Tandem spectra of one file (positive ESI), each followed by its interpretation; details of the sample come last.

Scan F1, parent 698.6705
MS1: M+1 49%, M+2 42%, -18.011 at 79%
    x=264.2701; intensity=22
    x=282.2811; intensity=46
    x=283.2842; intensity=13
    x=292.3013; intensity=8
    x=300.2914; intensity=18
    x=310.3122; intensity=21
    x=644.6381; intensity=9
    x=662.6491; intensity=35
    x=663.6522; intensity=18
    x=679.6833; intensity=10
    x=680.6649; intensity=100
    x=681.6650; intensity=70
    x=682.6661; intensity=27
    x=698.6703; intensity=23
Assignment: The ion is C43H88NO5+. Likely class: Sphingolipids. Confidence 0.98. Observed at 13.8 min.
Peaks: m/z 698.6703 precursor; m/z 662.6491 C43H84NO3+ loss of 2 H2O; m/z 644.6381 C43H82NO2+ loss of 3 H2O; m/z 310.3122 C20H40NO+; m/z 300.2914 C18H38NO2+; m/z 292.3013 C20H38N+; m/z 282.2811 C18H36NO+; m/z 264.2701 C18H34N+

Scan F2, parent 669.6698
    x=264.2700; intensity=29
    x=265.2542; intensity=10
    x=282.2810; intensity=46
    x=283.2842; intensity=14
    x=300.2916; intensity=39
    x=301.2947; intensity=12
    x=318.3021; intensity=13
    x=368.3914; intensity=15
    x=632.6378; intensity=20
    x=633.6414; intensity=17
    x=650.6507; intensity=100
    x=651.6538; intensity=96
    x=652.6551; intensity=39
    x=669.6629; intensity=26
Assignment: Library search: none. Candidate ion formulas, none certain: C45H85N2O+, score 0.25. Observed at 13.8 min.

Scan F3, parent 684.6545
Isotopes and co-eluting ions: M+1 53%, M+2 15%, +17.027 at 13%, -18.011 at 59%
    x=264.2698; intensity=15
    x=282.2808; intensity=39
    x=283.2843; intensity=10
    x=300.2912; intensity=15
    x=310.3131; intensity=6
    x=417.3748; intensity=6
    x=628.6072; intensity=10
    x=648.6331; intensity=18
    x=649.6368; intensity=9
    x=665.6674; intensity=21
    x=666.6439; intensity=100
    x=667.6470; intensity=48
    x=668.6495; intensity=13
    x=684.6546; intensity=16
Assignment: C42H86NO5+; most likely C42H85NO5 as [M+H]+. No structure assigned. Likely class: Sphingolipids. Confidence 0.96. Observed at 13.8 min.
Peaks: m/z 684.6546 precursor; m/z 666.6439 C42H84NO4+ loss of H2O; m/z 648.6331 C42H82NO3+ loss of 2 H2O; m/z 310.3131 C20H40NO+; m/z 300.2912 C18H38NO2+; m/z 282.2808 C18H36NO+; m/z 264.2698 C18H34N+

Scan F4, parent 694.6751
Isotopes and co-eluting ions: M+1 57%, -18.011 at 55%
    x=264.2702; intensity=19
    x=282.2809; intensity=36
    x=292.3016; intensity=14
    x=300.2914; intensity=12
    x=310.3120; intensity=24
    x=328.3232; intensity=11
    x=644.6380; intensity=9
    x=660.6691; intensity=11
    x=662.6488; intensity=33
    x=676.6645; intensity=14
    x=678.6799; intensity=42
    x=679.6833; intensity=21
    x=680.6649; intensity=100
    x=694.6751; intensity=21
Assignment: Best ion formula, uncertain: C44H88NO4+. Observed at 13.8 min.

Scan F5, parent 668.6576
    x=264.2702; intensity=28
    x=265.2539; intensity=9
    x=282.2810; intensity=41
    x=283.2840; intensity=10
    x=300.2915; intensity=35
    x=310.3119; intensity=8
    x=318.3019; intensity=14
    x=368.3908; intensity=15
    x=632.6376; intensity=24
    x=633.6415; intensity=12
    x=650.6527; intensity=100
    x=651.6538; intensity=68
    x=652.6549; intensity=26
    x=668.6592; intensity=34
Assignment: The ion is C42H86NO4+. Confidence 1.00. The spectrum may be mixed. Observed at 13.8 min.
Peaks: m/z 668.6592 precursor; m/z 632.6376 C42H82NO2+ loss of 2 H2O; m/z 368.3908 C24H50NO+; m/z 318.3019 C18H40NO3+; m/z 310.3119 C20H40NO+; m/z 300.2915 C18H38NO2+; m/z 282.2810 C18H36NO+; m/z 265.2539 C18H33O+; m/z 264.2702 C18H34N+

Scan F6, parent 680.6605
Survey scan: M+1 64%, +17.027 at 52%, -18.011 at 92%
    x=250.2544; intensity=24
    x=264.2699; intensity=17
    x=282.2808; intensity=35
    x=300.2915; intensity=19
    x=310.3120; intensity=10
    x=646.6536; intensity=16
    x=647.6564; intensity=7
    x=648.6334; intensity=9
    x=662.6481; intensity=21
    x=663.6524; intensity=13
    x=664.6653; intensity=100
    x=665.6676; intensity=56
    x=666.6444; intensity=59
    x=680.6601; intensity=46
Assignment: The ion is C43H86NO4+. Likely class: Sphingolipids. Confidence 0.96. Observed at 13.8 min.
Peaks: m/z 680.6601 precursor; m/z 666.6444 C42H84NO4+ loss of CH2; m/z 662.6481 C43H84NO3+ loss of H2O; m/z 648.6334 C42H82NO3+ loss of CH4O; m/z 310.3120 C20H40NO+; m/z 300.2915 C18H38NO2+; m/z 282.2808 C18H36NO+; m/z 264.2699 C18H34N+; m/z 250.2544 C17H32N+

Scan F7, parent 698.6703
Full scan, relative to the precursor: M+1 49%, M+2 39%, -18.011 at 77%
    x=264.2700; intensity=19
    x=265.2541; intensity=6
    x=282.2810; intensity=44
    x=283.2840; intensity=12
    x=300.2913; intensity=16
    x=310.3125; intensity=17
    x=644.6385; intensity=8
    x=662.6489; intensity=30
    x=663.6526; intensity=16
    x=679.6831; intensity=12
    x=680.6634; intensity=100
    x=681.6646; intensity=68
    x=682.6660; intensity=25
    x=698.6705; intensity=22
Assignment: The ion is C43H88NO5+. Likely class: Sphingolipids. Confidence 0.98. Observed at 13.8 min.
Peaks: m/z 698.6705 precursor; m/z 662.6489 C43H84NO3+ loss of 2 H2O; m/z 644.6385 C43H82NO2+ loss of 3 H2O; m/z 310.3125 C20H40NO+; m/z 300.2913 C18H38NO2+; m/z 282.2810 C18H36NO+; m/z 265.2541 C18H33O+; m/z 264.2700 C18H34N+

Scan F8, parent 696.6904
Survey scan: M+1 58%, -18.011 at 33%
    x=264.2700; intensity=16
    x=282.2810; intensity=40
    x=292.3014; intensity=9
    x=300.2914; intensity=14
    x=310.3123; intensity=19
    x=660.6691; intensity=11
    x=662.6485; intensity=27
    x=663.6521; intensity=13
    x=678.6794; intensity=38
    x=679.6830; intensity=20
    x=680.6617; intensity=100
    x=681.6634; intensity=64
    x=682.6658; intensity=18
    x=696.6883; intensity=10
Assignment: C44H90NO4+; most likely C44H89NO4 as [M+H]+. No structure assigned. Likely class: Sphingolipids. Confidence 0.97. Observed at 13.9 min.
Peaks: m/z 696.6883 precursor; m/z 680.6617 C43H86NO4+ loss of CH4; m/z 678.6794 C44H88NO3+ loss of H2O; m/z 662.6485 C43H84NO3+ loss of CH6O; m/z 660.6691 C44H86NO2+ loss of 2 H2O; m/z 310.3123 C20H40NO+; m/z 300.2914 C18H38NO2+; m/z 292.3014 C20H38N+; m/z 282.2810 C18H36NO+; m/z 264.2700 C18H34N+

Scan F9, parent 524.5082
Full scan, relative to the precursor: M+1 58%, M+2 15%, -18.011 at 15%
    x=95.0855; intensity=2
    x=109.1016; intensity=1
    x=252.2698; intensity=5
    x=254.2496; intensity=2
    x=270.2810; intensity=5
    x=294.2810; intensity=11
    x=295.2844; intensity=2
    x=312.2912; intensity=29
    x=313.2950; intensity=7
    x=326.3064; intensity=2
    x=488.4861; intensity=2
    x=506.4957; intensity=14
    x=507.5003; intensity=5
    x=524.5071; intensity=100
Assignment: C33H66NO3+; most likely C33H67NO4 as [M+H-H2O]+. No structure assigned. Confidence 0.84. Observed at 13.9 min.
Peaks: m/z 524.5071 precursor; m/z 506.4957 C33H64NO2+ loss of H2O; m/z 488.4861 C33H62NO+ loss of 2 H2O; m/z 326.3064 C20H40NO2+ loss of C13H26O; m/z 312.2912 C19H38NO2+; m/z 294.2810 C19H36NO+; m/z 270.2810 C17H36NO+; m/z 254.2496 C16H32NO+; m/z 252.2698 C17H34N+; m/z 109.1016 C8H13+; m/z 95.0855 C7H11+

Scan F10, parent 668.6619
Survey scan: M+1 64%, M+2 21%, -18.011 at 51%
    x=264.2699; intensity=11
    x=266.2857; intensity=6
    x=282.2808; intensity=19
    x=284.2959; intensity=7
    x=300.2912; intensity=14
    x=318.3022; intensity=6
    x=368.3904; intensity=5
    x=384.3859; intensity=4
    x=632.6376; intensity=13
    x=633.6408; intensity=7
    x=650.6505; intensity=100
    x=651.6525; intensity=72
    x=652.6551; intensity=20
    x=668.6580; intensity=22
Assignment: Likely the lipid Cer 42:0;O3 (C42H85NO4, [M+H]+). Confidence 0.75. Observed at 13.9 min.
Peaks: m/z 668.6580 precursor; m/z 650.6505 C42H84NO3+ loss of H2O; m/z 632.6376 C42H82NO2+ loss of 2 H2O; m/z 384.3859 C24H50NO2+; m/z 368.3904 C24H50NO+; m/z 318.3022 C18H40NO3+; m/z 300.2912 C18H38NO2+; m/z 284.2959 C18H38NO+; m/z 282.2808 C18H36NO+; m/z 266.2857 C18H36N+; m/z 264.2699 C18H34N+

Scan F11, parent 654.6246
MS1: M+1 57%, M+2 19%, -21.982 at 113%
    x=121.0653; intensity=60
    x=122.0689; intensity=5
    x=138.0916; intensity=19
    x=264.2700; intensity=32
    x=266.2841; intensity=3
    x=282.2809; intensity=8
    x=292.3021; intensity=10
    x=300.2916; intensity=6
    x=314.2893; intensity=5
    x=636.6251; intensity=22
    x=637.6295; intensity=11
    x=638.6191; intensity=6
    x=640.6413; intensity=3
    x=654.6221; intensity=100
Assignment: Best ion formula, uncertain: C42H81NNaO2+. Another ion of the same compound would help confirm this. Confidence 0.71. Observed at 13.9 min.
Peaks: m/z 654.6221 precursor; m/z 300.2916 C18H38NO2+; m/z 292.3021 C20H38N+; m/z 282.2809 C18H36NO+; m/z 266.2841 C18H36N+; m/z 264.2700 C18H34N+; m/z 138.0916 C8H12NO+; m/z 121.0653 C8H9O+

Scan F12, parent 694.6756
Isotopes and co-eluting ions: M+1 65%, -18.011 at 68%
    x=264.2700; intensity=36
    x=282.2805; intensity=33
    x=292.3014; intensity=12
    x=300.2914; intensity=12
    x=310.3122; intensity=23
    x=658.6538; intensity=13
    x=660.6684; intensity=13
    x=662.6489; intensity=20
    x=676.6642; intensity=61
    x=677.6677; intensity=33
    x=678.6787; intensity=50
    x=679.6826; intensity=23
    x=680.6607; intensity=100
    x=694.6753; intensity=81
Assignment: C44H88NO4+; most likely C44H87NO4 as [M+H]+. No structure assigned. Likely class: Sphingolipids. Confidence 0.89. Observed at 13.9 min.
Peaks: m/z 694.6753 precursor; m/z 680.6607 C43H86NO4+ loss of CH2; m/z 676.6642 C44H86NO3+ loss of H2O; m/z 662.6489 C43H84NO3+ loss of CH4O; m/z 658.6538 C44H84NO2+ loss of 2 H2O; m/z 310.3122 C20H40NO+; m/z 300.2914 C18H38NO2+; m/z 292.3014 C20H38N+; m/z 282.2805 C18H36NO+; m/z 264.2700 C18H34N+

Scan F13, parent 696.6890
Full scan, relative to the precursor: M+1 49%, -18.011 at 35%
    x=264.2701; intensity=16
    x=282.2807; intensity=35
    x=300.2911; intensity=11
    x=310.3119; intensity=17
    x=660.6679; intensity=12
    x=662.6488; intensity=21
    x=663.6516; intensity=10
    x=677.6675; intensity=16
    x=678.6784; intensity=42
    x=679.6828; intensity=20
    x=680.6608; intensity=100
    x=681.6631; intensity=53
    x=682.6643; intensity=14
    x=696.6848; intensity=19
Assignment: C44H90NO4+; most likely C44H89NO4 as [M+H]+. No structure assigned. Likely class: Sphingolipids. Confidence 0.97. Observed at 13.9 min.
Peaks: m/z 696.6848 precursor; m/z 680.6608 C43H86NO4+ loss of CH4; m/z 678.6784 C44H88NO3+ loss of H2O; m/z 662.6488 C43H84NO3+ loss of CH6O; m/z 660.6679 C44H86NO2+ loss of 2 H2O; m/z 310.3119 C20H40NO+; m/z 300.2911 C18H38NO2+; m/z 282.2807 C18H36NO+; m/z 264.2701 C18H34N+

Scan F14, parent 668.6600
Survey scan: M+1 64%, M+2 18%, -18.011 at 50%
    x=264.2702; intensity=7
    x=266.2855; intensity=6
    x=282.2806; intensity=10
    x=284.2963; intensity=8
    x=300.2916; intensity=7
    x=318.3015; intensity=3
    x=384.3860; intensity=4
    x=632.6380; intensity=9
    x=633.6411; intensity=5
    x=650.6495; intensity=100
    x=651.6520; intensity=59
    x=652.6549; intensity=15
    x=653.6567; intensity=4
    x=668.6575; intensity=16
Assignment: Likely the lipid Cer 42:0;O3 (C42H85NO4, [M+H]+). Confidence 0.74. Observed at 13.9 min.
Peaks: m/z 668.6575 precursor; m/z 650.6495 C42H84NO3+ loss of H2O; m/z 632.6380 C42H82NO2+ loss of 2 H2O; m/z 384.3860 C24H50NO2+; m/z 300.2916 C18H38NO2+; m/z 284.2963 C18H38NO+; m/z 282.2806 C18H36NO+; m/z 266.2855 C18H36N+; m/z 264.2702 C18H34N+

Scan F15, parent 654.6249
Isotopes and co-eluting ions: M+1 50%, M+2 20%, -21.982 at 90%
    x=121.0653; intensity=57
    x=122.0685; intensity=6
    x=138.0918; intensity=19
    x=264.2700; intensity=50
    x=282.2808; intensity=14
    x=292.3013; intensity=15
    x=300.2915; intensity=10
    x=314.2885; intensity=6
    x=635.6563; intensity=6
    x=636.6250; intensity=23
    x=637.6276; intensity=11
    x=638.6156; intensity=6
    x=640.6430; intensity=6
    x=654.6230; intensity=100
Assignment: Best ion formula, uncertain: C42H81NNaO2+. Another ion of the same compound would help confirm this. Confidence 0.50. Observed at 13.9 min.
Peaks: m/z 654.6230 precursor; m/z 300.2915 C18H38NO2+; m/z 292.3013 C20H38N+; m/z 282.2808 C18H36NO+; m/z 264.2700 C18H34N+; m/z 138.0918 C8H12NO+; m/z 121.0653 C8H9O+
